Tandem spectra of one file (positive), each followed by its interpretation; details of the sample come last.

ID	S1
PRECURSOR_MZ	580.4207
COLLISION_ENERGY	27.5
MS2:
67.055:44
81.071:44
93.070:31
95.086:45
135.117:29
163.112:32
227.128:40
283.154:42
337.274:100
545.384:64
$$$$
Tentative composition C33H58NO7+.
Peak assignments: 545.384 C33H53O6+ (loss of H2O + NH3); 337.274 C21H37O3+; 283.154 C15H23O5+; 227.128 C12H19O4+; 163.112 C11H15O+; 135.117 C10H15+; 95.086 C7H11+; 93.070 C7H9+; 81.071 C6H9+; 67.055 C5H7+

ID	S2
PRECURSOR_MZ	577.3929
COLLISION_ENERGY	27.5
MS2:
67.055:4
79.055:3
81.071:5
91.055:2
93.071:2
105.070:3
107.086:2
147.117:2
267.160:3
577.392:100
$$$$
Fragments with one fitting formula: 147.117 C11H15+, 107.086 C8H11+, 105.070 C8H9+, 93.071 C7H9+, 91.055 C7H7+, 81.071 C6H9+. Possible markers: 91.055 (benzyl or tropylium).

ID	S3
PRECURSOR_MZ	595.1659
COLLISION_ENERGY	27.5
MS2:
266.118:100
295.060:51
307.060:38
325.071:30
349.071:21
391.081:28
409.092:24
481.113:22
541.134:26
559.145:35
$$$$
Composition C27H31O15+; not identified further.
Peak assignments: 559.145 C27H27O13+ (loss of 2 H2O); 541.134 C27H25O12+ (loss of 3 H2O); 481.113 C25H21O10+; 325.071 C18H13O6+; 307.060 C18H11O5+; 295.060 C17H11O5+

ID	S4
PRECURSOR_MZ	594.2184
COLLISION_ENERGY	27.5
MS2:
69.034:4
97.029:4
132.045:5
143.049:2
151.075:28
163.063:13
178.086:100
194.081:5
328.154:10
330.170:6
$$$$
Likely formula C28H35NO13 ([M+H]+, ion C28H36NO13+).
Peak assignments: 330.170 C19H24NO4+; 328.154 C19H22NO4+; 194.081 C10H12NO3+; 178.086 C10H12NO2+; 163.063 C9H9NO2+•; 151.075 C9H11O2+; 132.045 C8H6NO+; 69.034 C4H5O+

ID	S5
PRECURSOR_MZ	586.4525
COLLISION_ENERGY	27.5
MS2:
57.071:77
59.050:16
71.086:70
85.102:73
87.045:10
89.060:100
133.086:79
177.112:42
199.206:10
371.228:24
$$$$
[M+NH4]+ of C29H60O10; a weak lead is CCCCCCCCCCCOCCOCCOCCOCCOCCOCCOCCOCCOCCO or something close to it. Likely class: Organooxygen compounds.
Structure candidates for C29H60O10 [M+NH4]+, most likely first: CCCCCCCCCCCOCCOCCOCCOCCOCCOCCOCCOCCOCCO, p=60%; none of these, p=40%
Peak assignments: 371.228 C16H35O9+; 199.206 C13H27O+; 177.112 C8H17O4+; 133.086 C6H13O3+; 89.060 C4H9O2+; 87.045 C4H7O2+; 85.102 C6H13+; 71.086 C5H11+; 59.050 C3H7O+; 57.071 C4H9+

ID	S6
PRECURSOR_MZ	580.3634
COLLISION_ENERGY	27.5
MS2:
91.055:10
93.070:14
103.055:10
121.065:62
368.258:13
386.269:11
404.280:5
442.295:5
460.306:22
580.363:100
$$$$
Tentative composition C35H50NO6+.
Peak assignments: 580.363 C35H50NO6+ (precursor); 460.306 C27H42NO5+; 442.295 C27H40NO4+; 404.280 C24H38NO4+; 386.269 C24H36NO3+; 368.258 C24H34NO2+; 121.065 C8H9O+; 103.055 C8H7+; 93.070 C7H9+; 91.055 C7H7+

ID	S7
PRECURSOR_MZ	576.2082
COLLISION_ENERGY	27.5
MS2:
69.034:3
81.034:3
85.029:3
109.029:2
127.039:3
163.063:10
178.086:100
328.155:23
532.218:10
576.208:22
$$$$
Tentative composition C28H34NO12+.
Peak assignments: 576.208 C28H34NO12+ (precursor); 532.218 C27H34NO10+ (loss of CO2); 328.155 C19H22NO4+; 178.086 C10H12NO2+

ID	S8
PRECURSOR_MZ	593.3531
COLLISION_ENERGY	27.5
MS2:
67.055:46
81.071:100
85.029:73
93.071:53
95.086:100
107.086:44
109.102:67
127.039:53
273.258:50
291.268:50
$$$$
Likely formula C29H52O12 ([M+H]+, ion C29H53O12+).
Peak assignments: 291.268 C20H35O+; 273.258 C20H33+; 127.039 C6H7O3+; 109.102 C8H13+; 107.086 C8H11+; 95.086 C7H11+; 93.071 C7H9+; 85.029 C4H5O2+; 81.071 C6H9+; 67.055 C5H7+

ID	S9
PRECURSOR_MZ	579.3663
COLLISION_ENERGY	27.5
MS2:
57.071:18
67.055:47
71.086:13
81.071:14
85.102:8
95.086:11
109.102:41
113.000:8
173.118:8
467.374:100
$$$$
Fragments with one fitting formula: 173.118 C9H17O3+, 109.102 C8H13+, 95.086 C7H11+, 85.102 C6H13+, 81.071 C6H9+.

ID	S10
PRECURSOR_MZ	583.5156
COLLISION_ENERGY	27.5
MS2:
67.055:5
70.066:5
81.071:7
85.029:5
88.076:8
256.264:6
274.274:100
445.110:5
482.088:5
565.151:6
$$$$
Fragments with one fitting formula: 88.076 C4H10NO+, 81.071 C6H9+. Ranked ion formulas (unconfirmed): C33H67N4O4+ (73% of fragment height).

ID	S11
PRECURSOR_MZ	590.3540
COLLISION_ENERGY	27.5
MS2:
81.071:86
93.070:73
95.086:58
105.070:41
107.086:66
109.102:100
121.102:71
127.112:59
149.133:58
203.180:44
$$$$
Likely formula C29H48O11 ([M+NH4]+, ion C29H52NO11+).
Peak assignments: 203.180 C15H23+; 149.133 C11H17+; 127.112 C8H15O+; 121.102 C9H13+; 109.102 C8H13+; 107.086 C8H11+; 105.070 C8H9+; 95.086 C7H11+; 93.070 C7H9+; 81.071 C6H9+

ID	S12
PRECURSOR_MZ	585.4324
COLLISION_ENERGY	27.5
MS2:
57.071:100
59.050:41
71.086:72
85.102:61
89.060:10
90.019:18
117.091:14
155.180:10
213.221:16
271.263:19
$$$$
Fragments with one fitting formula: 155.180 C11H23+, 117.091 C6H13O2+, 89.060 C4H9O2+, 85.102 C6H13+.

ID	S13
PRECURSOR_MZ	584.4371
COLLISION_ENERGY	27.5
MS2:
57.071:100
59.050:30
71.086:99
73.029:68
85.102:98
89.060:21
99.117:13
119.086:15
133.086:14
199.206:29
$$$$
Tentative composition C29H62NO10+.
Peak assignments: 199.206 C13H27O+; 133.086 C6H13O3+; 119.086 C9H11+; 99.117 C7H15+; 89.060 C4H9O2+; 85.102 C6H13+; 73.029 C3H5O2+; 71.086 C5H11+; 59.050 C3H7O+; 57.071 C4H9+

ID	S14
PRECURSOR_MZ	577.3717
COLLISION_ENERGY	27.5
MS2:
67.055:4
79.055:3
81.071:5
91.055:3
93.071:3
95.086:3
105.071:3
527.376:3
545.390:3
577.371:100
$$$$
Fragments with one fitting formula: 105.071 C8H9+, 95.086 C7H11+, 93.071 C7H9+, 91.055 C7H7+, 79.055 C6H7+. Possible markers: 91.055 (benzyl or tropylium).

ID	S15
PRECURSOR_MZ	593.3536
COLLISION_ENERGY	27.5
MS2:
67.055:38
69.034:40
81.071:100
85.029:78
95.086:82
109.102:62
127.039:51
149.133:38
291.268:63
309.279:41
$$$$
Fragments with one fitting formula: 149.133 C11H17+, 127.039 C6H7O3+, 109.102 C8H13+, 95.086 C7H11+, 85.029 C4H5O2+, 81.071 C6H9+.

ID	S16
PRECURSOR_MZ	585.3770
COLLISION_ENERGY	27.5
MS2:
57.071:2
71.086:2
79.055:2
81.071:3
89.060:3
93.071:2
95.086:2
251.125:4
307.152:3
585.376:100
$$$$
Likely formula C33H54O7 ([M+Na]+, ion C33H54NaO7+).
Peak assignments: 585.376 C33H54NaO7+ (precursor); 307.152 C15H24NaO5+; 251.125 C12H20NaO4+; 95.086 C7H11+; 93.071 C7H9+; 81.071 C6H9+; 79.055 C6H7+; 71.086 C5H11+; 57.071 C4H9+

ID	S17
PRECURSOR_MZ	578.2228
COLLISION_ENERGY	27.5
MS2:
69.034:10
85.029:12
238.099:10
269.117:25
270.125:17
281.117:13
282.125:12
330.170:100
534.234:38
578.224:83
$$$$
Tentative composition C28H36NO12+.
Peak assignments: 578.224 C28H36NO12+ (precursor); 534.234 C27H36NO10+ (loss of CO2); 330.170 C19H24NO4+; 282.125 C18H18O3+•; 281.117 C18H17O3+; 270.125 C17H18O3+•; 269.117 C17H17O3+; 238.099 C16H14O2+•; 85.029 C4H5O2+; 69.034 C4H5O+

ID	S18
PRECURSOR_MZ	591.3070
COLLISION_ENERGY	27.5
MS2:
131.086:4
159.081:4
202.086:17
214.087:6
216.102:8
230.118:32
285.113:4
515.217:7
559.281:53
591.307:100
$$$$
Mass differences fit CH4O to 559.281. Fragments with one fitting formula: 131.086 C10H11+. Ranked ion formulas (unconfirmed): C34H43N2O7+ (91% of fragment height).

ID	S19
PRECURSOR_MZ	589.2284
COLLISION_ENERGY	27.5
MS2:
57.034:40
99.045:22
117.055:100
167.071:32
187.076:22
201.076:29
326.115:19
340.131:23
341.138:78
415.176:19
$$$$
Likely formula C30H36O12 ([M+H]+, ion C30H37O12+).
Peak assignments: 415.176 C23H27O7+; 341.138 C20H21O5+; 340.131 C20H20O5+•; 326.115 C19H18O5+•; 201.076 C9H13O5+; 187.076 C12H11O2+; 167.071 C9H11O3+; 117.055 C5H9O3+; 99.045 C5H7O2+; 57.034 C3H5O+

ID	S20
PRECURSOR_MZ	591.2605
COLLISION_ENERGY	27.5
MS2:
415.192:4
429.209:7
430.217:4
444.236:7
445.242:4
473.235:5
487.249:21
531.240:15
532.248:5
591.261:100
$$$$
Tentative composition C35H35N4O5+.
Structure candidates for C35H34N4O5 [M+H]+, most likely first: C=CC1=C(C)C2=NC1=CC1=NC(=Cc3[nH]c(c(=C(O)CC(=O)OC)c3C)=CC3=NC(=C2)C(C)=C3CCC(=O)O)C(C=C)=C1C, p=7%; C=Cc1c(C)c2cc3nc(c4c5nc(cc6[nH]c(cc1[nH]2)c(C)c6CC)C(C)=C5C(=O)OC(=O)C4)C1(CC1CC(=O)O)C3C, p=5%; none of these, p=88%
Peak assignments: 591.261 C35H35N4O5+ (precursor); 531.240 C33H31N4O3+ (loss of C2H4O2); 445.242 C32H31NO+•; 430.217 C31H28NO+

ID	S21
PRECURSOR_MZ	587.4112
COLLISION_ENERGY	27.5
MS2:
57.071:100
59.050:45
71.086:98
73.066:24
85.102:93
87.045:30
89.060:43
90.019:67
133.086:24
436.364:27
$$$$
Fragments with one fitting formula: 133.086 C6H13O3+, 89.060 C4H9O2+, 87.045 C4H7O2+, 85.102 C6H13+. Possible markers: 133.086 (polyethylene glycol unit), 89.060 (polyethylene glycol unit).

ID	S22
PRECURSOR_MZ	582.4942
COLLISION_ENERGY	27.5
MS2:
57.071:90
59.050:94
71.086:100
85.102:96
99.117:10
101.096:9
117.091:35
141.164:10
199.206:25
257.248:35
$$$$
[M+NH4]+ of C31H64O8; a weak lead is CCCCCCCCCCCCOCC(C)OCC(C)OCC(C)OCC(C)OCC(C)OCCOCCO or something close to it. Likely class: Organooxygen compounds.
Structure candidates for C31H64O8 [M+NH4]+, most likely first: CCCCCCCCCCOCC(C)OCC(C)OCC(C)OCC(C)OCC(C)OCC(C)OCC(C)O (in silico), p=11%; CCCCCCCCCCCCOCC(C)OCC(C)OCC(C)OCC(C)OCC(C)OCCOCCO, p=6%; CCCCCCCCCCCCCOCC(C)OCC(C)OCC(C)OCC(C)OCCOCCOCCO, p=5%; none of these, p=78%
Peak assignments: 257.248 C16H33O2+; 199.206 C13H27O+; 141.164 C10H21+; 117.091 C6H13O2+; 101.096 C6H13O+; 99.117 C7H15+; 85.102 C6H13+; 71.086 C5H11+; 59.050 C3H7O+; 57.071 C4H9+

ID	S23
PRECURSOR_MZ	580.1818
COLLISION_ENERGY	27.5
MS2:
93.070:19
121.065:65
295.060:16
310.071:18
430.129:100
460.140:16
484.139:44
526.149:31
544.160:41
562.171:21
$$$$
Tentative composition C30H30NO11+.
Peak assignments: 562.171 C30H28NO10+ (loss of H2O); 544.160 C30H26NO9+ (loss of 2 H2O); 526.149 C30H24NO8+ (loss of 3 H2O); 484.139 C28H22NO7+ (loss of C2H8O4); 460.140 C26H22NO7+; 430.129 C25H20NO6+; 310.071 C17H12NO5+; 295.060 C17H11O5+; 121.065 C8H9O+; 93.070 C7H9+

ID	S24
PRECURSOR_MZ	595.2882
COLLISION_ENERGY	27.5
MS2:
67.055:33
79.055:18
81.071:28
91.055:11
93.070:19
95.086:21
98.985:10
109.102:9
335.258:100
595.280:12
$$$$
A weak lead: LPI 18:3, C27H47O12P, [M+H]+.
Peak assignments: 335.258 C21H35O3+; 109.102 C8H13+; 98.985 H4O4P+; 95.086 C7H11+; 93.070 C7H9+; 91.055 C7H7+; 81.071 C6H9+; 79.055 C6H7+; 67.055 C5H7+

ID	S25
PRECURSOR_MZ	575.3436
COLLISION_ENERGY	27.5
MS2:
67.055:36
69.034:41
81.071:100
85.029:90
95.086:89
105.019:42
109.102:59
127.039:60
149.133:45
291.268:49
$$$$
Likely formula C29H50O11 ([M+H]+, ion C29H51O11+). Likely class: Prenol lipids.
Peak assignments: 291.268 C20H35O+; 149.133 C11H17+; 127.039 C6H7O3+; 109.102 C8H13+; 105.019 C3H5O4+; 95.086 C7H11+; 85.029 C4H5O2+; 81.071 C6H9+; 69.034 C4H5O+; 67.055 C5H7+

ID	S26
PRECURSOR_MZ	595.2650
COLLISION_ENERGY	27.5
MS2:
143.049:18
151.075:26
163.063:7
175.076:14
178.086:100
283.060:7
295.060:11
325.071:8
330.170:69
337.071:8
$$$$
Tentative composition C32H39N2O9+.
Peak assignments: 337.071 C19H13O6+; 330.170 C19H24NO4+; 325.071 C18H13O6+; 295.060 C17H11O5+; 283.060 C16H11O5+; 178.086 C10H12NO2+; 175.076 C11H11O2+; 151.075 C9H11O2+; 143.049 C10H7O+

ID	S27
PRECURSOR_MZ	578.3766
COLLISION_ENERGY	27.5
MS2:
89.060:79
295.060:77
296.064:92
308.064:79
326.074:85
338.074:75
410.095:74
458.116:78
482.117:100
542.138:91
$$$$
Fragments with one fitting formula: 89.060 C4H9O2+. Possible markers: 89.060 (polyethylene glycol unit).

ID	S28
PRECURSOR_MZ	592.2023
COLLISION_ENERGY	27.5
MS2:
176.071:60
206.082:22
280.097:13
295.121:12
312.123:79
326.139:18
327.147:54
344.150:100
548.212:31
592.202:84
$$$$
Likely formula C28H33NO13 ([M+H]+, ion C28H34NO13+).
Peak assignments: 592.202 C28H34NO13+ (precursor); 548.212 C27H34NO11+ (loss of CO2); 344.150 C19H22NO5+; 327.147 C19H21NO4+•; 326.139 C19H20NO4+; 312.123 C18H18NO4+; 295.121 C18H17NO3+•; 280.097 C17H14NO3+; 206.082 C11H12NO3+; 176.071 C10H10NO2+

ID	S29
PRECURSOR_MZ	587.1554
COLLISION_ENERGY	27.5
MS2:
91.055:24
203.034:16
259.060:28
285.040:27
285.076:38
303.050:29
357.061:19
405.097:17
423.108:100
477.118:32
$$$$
Tentative composition C32H27O11+.
Peak assignments: 477.118 C26H21O9+; 423.108 C23H19O8+; 405.097 C23H17O7+; 357.061 C18H13O8+; 303.050 C15H11O7+; 285.076 C16H13O5+; 285.040 C15H9O6+; 259.060 C14H11O5+; 203.034 C11H7O4+; 91.055 C7H7+

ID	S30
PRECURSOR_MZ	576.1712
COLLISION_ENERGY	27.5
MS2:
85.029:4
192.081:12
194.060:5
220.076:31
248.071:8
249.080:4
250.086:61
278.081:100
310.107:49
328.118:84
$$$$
Ranked ion formulas (unconfirmed): C27H30NO13+ (97% of fragment height). Under C27H30NO13+: assigned ions: 328.118 C18H18NO5+, 310.107 C18H16NO4+, 278.081 C17H12NO3+, 250.086 C16H12NO2+, 248.071 C16H10NO2+, 220.076 C15H10NO+, 194.060 C13H8NO+, 192.081 C14H10N+, 85.029 C4H5O2+.

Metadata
Study organism: Erythrina variegata
MS platform: Q Exactive
Project: Reference metabolome of Erythrina variegata, several tissues, redundant spectra removed
